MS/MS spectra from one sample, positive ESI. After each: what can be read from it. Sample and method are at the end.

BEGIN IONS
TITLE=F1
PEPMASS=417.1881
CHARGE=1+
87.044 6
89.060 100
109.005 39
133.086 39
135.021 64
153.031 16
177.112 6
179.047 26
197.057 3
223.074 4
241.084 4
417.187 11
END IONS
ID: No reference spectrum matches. Candidate ion formulas, none certain: C21H30NaO7+ (score 0.49, explains 96%). By mass alone: 89.060 C4H9O2+, 87.044 C4H7O2+. Often a marker: 89.060 (polyethylene glycol unit); isomers are possible. Eluted at 126 s.

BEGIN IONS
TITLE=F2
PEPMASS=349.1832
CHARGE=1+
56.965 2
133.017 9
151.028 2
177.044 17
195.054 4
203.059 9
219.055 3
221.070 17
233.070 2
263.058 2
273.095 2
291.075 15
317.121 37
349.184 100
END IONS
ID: Composition C14H30NaO8+; not identified further. Another ion of the same compound would help confirm this. Eluted at 114 s.

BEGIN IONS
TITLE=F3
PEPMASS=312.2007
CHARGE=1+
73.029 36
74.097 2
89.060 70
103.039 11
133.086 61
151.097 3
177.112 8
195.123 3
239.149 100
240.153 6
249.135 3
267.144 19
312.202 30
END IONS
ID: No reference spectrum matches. Candidate ion formulas, none certain: C13H30NO7+ (score 0.30, explains 83%). Mass differences fit C2H7N to 267.144. By mass alone: 103.039 C4H7O3+, 89.060 C4H9O2+, 73.029 C3H5O2+. Often a marker: 89.060 (polyethylene glycol unit); isomers are possible. Eluted at 121 s.

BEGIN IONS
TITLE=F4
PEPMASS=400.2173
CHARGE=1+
87.044 8 C4H7O2+
89.060 11 C4H9O2+
99.044 5 C5H7O2+
103.039 100 C4H7O3+
104.112 4
133.086 16
147.065 22 C6H11O4+
159.117 5 C12H15+
191.091 8 C8H15O5+
195.976 4
337.151 6
355.162 7 C14H27O10+
383.130 17
400.216 5 precursor
END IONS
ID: C16H34NO10+; most likely C16H30O10 as [M+NH4]+. No structure assigned. Eluted at 129 s.

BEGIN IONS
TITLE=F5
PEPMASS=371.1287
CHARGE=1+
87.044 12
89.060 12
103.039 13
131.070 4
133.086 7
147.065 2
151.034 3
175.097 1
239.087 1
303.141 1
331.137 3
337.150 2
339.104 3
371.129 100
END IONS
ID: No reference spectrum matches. Candidate ion formulas, none certain: C21H20FO5+ (score 0.21, explains 77%). By mass alone: 131.070 C6H11O3+, 103.039 C4H7O3+, 89.060 C4H9O2+, 87.044 C4H7O2+. Often a marker: 89.060 (polyethylene glycol unit); isomers are possible. Eluted at 128 s.

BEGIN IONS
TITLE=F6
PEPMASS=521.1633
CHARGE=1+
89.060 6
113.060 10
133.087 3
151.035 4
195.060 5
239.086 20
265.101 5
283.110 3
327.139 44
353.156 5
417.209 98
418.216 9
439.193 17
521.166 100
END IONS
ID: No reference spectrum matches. Candidate ion formulas, none certain: C24H34NaO7S2+ (score 0.12, explains 87%). By mass alone: 113.060 C6H9O2+, 89.060 C4H9O2+. Eluted at 129 s.

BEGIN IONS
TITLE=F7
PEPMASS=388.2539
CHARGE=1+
73.065 3
87.044 100 C4H7O2+
89.060 18 C4H9O2+
103.039 4
113.060 6 C6H9O2+
117.091 3
131.071 30 C6H11O3+
133.086 6
142.140 3
175.096 5 C8H15O4+
219.123 13
300.068 4
307.175 6 C14H27O7+
324.011 3
END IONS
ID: [M+NH4]+ of C16H34O9; best candidate, uncertain: Octaethylene glycol, OCCOCCOCCOCCOCCOCCOCCOCCO. Class: Organooxygen compounds. Eluted at 115 s.
Candidates for C16H34O9 [M+NH4]+, with the chance of each: Octaethylene glycol, OCCOCCOCCOCCOCCOCCOCCOCCO, p=0.65; not listed, p=0.35

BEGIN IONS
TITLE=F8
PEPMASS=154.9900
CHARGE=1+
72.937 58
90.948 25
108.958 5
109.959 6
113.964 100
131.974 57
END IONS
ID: Likely inorganic or metal-containing ion. Eluted at 119 s.

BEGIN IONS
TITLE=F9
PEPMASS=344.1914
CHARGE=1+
59.049 9 C3H7O+
62.918 5
73.029 12 C3H5O2+
87.044 100 C4H7O2+
89.060 44 C4H9O2+
102.092 7
103.039 39 C4H7O3+
103.075 9 C5H11O2+
121.086 11 C5H13O3+
131.070 10 C6H11O3+
133.086 8
163.097 28 C7H15O4+
175.097 6 C8H15O4+
326.352 5
END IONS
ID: C13H30NO9+; most likely C13H26O9 as [M+NH4]+. No structure assigned. Eluted at 130 s.

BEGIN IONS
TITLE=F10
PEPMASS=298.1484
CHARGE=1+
59.050 25 C3H7O+
73.029 60 C3H5O2+
87.044 100 C4H7O2+
89.060 69 C4H9O2+
103.039 48 C4H7O3+
103.076 33 C5H11O2+
121.086 9 C5H13O3+
131.034 9 C5H7O4+
131.070 20 C6H11O3+
133.086 36
147.102 10 C7H15O3+
175.097 19 C8H15O4+
253.127 7
253.165 40
END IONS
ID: Ion formula probably C11H24NO8+. Eluted at 126 s.
Candidates for C11H20O8 [M+NH4]+, with the chance of each: O=COCCOCCOCCOCCOCC(=O)O (in silico), p=0.10; not listed, p=0.90

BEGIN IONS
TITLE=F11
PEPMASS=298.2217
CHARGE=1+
59.050 37 C3H7O+
73.029 29 C3H5O2+
87.044 22 C4H7O2+
89.060 68 C4H9O2+
103.039 30 C4H7O3+
103.075 75 C5H11O2+
131.070 16 C6H11O3+
133.086 47
147.102 21 C7H15O3+
195.123 20 C8H19O5+
207.123 7
253.131 10
253.164 100 C11H25O6+
298.223 19 precursor
END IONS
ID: Ion formula probably C13H32NO6+. Eluted at 128 s.
Candidates for C13H28O6 [M+NH4]+, with the chance of each: 1,1-diethoxy-2-[2-[2-(2-methoxyethoxy)ethoxy]ethoxy]ethane, CCOC(COCCOCCOCCOC)OCC, p=0.12; not listed, p=0.88

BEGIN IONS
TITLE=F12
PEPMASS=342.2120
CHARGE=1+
87.044 25 C4H7O2+
89.060 64 C4H9O2+
103.039 100 C4H7O3+
131.070 23 C6H11O3+
133.086 37
147.065 12 C6H11O4+
163.097 9 C7H15O4+
175.097 15 C8H15O4+
177.112 20
191.092 10
251.149 13 C11H23O6+
269.160 10 C11H25O7+
279.144 10 C12H23O7+
297.154 61 C12H25O8+
END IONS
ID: [M+NH4]+ of C14H28O8; a weak lead is CCOC(=O)COCCOCCOCCOCCOCCO or something close to it. Eluted at 112 s.
Candidates for C14H28O8 [M+NH4]+, with the chance of each: CCOC(=O)COCCOCCOCCOCCOCCO, p=0.42; not listed, p=0.58

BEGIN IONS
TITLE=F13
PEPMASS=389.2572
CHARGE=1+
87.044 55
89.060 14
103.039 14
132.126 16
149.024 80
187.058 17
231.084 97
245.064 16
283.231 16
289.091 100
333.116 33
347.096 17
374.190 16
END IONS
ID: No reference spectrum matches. No formula scored well. By mass alone: 103.039 C4H7O3+, 89.060 C4H9O2+, 87.044 C4H7O2+. Eluted at 130 s.

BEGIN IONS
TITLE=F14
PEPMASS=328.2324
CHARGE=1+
87.044 3
89.060 100 C4H9O2+
103.039 8 C4H7O3+
107.070 3
133.086 60
177.112 18
195.123 4 C8H19O5+
239.149 3
283.175 60 C12H27O7+
284.179 3
293.124 3
328.233 3 precursor
END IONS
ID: [M+NH4]+ of C14H30O7; best candidate, uncertain: CCOCCOCCOCCOCCOCCOCCO. Class: Organooxygen compounds. Eluted at 93 s.
Candidates for C14H30O7 [M+NH4]+, with the chance of each: CCOCCOCCOCCOCCOCCOCCO, p=0.63; not listed, p=0.37

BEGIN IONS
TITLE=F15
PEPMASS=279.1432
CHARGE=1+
59.050 9 C3H7O+
87.044 48 C4H7O2+
89.060 49 C4H9O2+
103.039 100 C4H7O3+
103.075 7 C5H11O2+
104.042 2
131.070 22 C6H11O3+
133.086 11
147.065 5 C6H11O4+
165.112 3
175.097 6 C8H15O4+
177.112 5
219.000 2
237.011 4
END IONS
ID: C12H23O7+; most likely C12H22O7 as [M+H]+. No structure assigned. Eluted at 111 s.
Candidates for C12H22O7 [M+H]+, with the chance of each: 1,4,7,10,13,16-hexaoxacyclooctadecan-2-one, O=C1COCCOCCOCCOCCOCCO1, p=0.44; C1=COCCOOCCOCCOCCOCCO1 (in silico), p=0.03; not listed, p=0.53

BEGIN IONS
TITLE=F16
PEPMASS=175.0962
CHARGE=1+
59.050 8 C3H7O+
73.029 5 C3H5O2+
87.044 100 C4H7O2+
92.900 5
133.033 5
133.927 2
146.041 16
151.938 10
155.047 2
END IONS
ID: C8H15O4+; most likely C8H14O4 as [M+H]+. No structure assigned. A better scan would help confirm this. Eluted at 122 s.
Candidates for C8H14O4 [M+H]+, with the chance of each: Fructone, CCOC(=O)CC1(C)OCCO1, p=0.22; 1,4-dioxan-2-yl 2-methylpropanoate, CC(C)C(=O)OC1COCCO1, p=0.03; not listed, p=0.75

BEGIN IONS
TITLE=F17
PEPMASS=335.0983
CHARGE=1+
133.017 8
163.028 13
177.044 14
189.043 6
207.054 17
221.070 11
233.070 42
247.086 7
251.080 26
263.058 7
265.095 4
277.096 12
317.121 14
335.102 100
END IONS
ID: Likely metal adduct ion. Eluted at 106 s.

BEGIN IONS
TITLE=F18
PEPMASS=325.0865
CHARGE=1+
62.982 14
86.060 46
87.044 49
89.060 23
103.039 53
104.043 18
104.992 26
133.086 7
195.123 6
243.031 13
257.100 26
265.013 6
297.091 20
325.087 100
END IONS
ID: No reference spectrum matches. No formula scored well. Mass differences fit CO to 297.091. By mass alone: 103.039 C4H7O3+, 89.060 C4H9O2+, 87.044 C4H7O2+, 86.060 C4H8NO+. Often a marker: 89.060 (polyethylene glycol unit); isomers are possible. Eluted at 129 s.

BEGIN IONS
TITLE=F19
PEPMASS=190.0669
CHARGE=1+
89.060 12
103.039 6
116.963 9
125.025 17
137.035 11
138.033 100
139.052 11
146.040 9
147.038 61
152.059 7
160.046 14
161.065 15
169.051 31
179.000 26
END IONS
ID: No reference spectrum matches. No formula scored well. By mass alone: 89.060 C4H9O2+. Eluted at 133 s.

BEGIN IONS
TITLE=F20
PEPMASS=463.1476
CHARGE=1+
89.060 100 C4H9O2+
133.086 54
143.034 77 C6H7O4+
145.050 71 C6H9O4+
204.058 7
225.006 51 C6H9O7S+
306.039 8
306.075 7
END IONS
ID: [M+H]+ of C16H30O13S; a weak lead is O=C(O)CC(C(=O)OCCOCCOCCOCCOCCOCCO)S(=O)(=O)O or something close to it. Eluted at 94 s.
Candidates for C16H30O13S [M+H]+, with the chance of each: O=C(O)CC(C(=O)OCCOCCOCCOCCOCCOCCO)S(=O)(=O)O, p=0.32; O=C(CC(C(=O)O)S(=O)(=O)O)OCCOCCOCCOCCOCCOCCO (in silico), p=0.03; not listed, p=0.65

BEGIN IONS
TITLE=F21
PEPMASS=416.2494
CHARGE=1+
87.044 11 C4H7O2+
89.060 100 C4H9O2+
117.018 87 C4H5O4+
131.086 34 C10H11+
132.089 11
133.086 54
227.988 8
END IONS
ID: C18H34N5O6+; most likely C18H33N5O6 as [M+H]+. No structure assigned. A better scan would help confirm this. Eluted at 120 s.

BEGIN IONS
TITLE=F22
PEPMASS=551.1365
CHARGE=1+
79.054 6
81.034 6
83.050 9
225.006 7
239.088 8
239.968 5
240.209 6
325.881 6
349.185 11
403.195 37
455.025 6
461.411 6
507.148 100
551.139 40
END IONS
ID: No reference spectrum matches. No formula scored well. Mass differences fit CO2 to 507.148. By mass alone: 83.050 C5H7O+, 81.034 C5H5O+, 79.054 C6H7+. Eluted at 133 s.

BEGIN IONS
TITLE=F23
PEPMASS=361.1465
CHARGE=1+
59.050 2
73.065 2
87.044 100 C4H7O2+
88.048 7
89.060 10 C4H9O2+
113.059 5 C6H9O2+
131.070 20 C6H11O3+
133.086 2
175.096 5 C8H15O4+
219.123 5 C10H19O5+
303.141 5 C12H24NaO7+
361.147 46 precursor
END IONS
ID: Ion formula probably C14H26NaO9+. Eluted at 123 s.
Candidates for C14H26O9 [M+Na]+, with the chance of each: CC(=O)OCCOCCOCCOCCOCCOCC(=O)O, p=0.48; not listed, p=0.52

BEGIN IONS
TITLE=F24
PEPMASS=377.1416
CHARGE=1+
187.058 1 C6H12NaO5+
201.037 1 C6H10NaO6+
231.084 3 C8H16NaO6+
245.063 1 C8H14NaO7+
275.111 2 C10H20NaO7+
289.089 4 C10H18NaO8+
333.116 11 C12H22NaO9+
377.142 100 precursor
END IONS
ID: Ion formula probably C14H26NaO10+. Eluted at 126 s.

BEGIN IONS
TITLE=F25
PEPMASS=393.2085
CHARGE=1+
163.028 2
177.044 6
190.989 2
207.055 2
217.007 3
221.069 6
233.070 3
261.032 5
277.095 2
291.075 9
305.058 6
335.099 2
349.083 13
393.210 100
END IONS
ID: Ion formula probably C16H34NaO9+. Another ion of the same compound would help confirm this. Eluted at 134 s.

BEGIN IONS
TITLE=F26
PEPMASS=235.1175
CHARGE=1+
59.049 6 C3H7O+
74.930 4
87.044 39 C4H7O2+
89.060 36 C4H9O2+
103.039 100 C4H7O3+
103.075 5 C5H11O2+
121.086 7 C5H13O3+
127.167 5
133.086 8
179.107 5
190.770 4
195.104 4
203.137 4
211.941 5
END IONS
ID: C10H19O6+; most likely C10H18O6 as [M+H]+. No structure assigned. Eluted at 93 s.
Candidates, with the chance of each: O=C1COCCOCCOCCOCCO1 as [M+H]+ (in silico), p=0.12; O=C(CO)OCCOCCOCCOCCO as [M+H-H2O]+, p=0.05; not listed, p=0.83

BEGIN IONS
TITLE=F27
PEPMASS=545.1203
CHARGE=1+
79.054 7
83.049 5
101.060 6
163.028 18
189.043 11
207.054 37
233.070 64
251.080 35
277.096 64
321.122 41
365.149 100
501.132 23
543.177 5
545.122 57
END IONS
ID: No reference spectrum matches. No formula scored well. Mass differences fit CO2 to 501.132. By mass alone: 101.060 C5H9O2+, 83.049 C5H7O+, 79.054 C6H7+. Eluted at 133 s.

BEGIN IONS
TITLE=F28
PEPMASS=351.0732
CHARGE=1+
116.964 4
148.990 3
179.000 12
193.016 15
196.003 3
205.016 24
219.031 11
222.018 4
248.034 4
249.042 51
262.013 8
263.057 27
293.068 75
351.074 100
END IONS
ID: Probably not a sample metabolite as such: iron adduct ion, FeC12H23O8+. Eluted at 106 s.

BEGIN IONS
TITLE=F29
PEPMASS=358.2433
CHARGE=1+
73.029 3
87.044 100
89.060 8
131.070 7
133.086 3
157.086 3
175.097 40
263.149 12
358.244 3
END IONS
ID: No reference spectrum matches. No formula scored well. By mass alone: 131.070 C6H11O3+, 89.060 C4H9O2+, 87.044 C4H7O2+. Eluted at 124 s.

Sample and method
Acquired on: Q Exactive
Study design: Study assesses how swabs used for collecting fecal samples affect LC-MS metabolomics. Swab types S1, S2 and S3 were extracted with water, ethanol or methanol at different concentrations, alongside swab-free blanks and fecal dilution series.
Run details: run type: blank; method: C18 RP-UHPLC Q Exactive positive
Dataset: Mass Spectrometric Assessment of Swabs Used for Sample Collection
